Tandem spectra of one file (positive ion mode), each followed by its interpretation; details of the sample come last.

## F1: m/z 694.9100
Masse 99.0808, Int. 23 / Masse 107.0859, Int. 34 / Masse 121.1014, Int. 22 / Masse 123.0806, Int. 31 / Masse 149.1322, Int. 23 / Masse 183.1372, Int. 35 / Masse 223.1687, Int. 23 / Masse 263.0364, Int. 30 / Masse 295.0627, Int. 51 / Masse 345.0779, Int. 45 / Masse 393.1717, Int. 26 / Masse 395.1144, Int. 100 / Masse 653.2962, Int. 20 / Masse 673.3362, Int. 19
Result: Small ions: 123.0806 C8H11O+, 121.1014 C9H13+, 107.0859 C8H11+, 99.0808 C6H11O+. No formula scored well. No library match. tR 1483 s.

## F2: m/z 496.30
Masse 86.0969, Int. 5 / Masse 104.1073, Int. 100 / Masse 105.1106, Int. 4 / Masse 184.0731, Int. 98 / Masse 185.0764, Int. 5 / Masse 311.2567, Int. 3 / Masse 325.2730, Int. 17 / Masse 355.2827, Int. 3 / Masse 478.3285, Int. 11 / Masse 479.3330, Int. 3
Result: Small ions: 104.1073 C5H14NO+, 86.0969 C5H12N+. No formula scored well. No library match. tR 1489 s.

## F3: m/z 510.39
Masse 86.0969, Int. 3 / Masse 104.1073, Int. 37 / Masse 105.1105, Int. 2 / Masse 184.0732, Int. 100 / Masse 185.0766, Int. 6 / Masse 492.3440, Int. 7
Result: Small ions: 104.1073 C5H14NO+. No formula scored well. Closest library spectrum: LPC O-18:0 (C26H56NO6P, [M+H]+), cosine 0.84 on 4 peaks; too weak to name it. tR 1489 s.

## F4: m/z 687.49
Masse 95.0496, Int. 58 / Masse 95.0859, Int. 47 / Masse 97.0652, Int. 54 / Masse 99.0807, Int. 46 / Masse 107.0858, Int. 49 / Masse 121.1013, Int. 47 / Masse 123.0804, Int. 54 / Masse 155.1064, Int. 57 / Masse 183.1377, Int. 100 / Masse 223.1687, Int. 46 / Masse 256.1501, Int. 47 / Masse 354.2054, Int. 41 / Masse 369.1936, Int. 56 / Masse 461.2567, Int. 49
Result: Small ions: 121.1013 C9H13+, 107.0858 C8H11+, 99.0807 C6H11O+, 97.0652 C6H9O+, 95.0859 C7H11+, 95.0496 C6H7O+. No formula scored well. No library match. tR 1493 s.

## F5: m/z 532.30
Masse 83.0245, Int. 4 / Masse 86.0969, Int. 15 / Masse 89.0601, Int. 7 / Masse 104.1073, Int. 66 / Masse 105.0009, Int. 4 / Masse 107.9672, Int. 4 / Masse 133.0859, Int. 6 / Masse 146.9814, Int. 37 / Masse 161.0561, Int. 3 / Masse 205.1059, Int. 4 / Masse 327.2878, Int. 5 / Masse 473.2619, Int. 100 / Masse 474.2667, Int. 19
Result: Small ions: 104.1073 C5H14NO+, 89.0601 C4H9O2+, 86.0969 C5H12N+. No formula scored well. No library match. tR 1497 s.

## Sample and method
Species: Theonella swinhoei
Mass spectrometer: Q Exactive
Preparation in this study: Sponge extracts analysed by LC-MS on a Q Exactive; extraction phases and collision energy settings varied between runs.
Study: Theonella swinhoei (white chemotype)
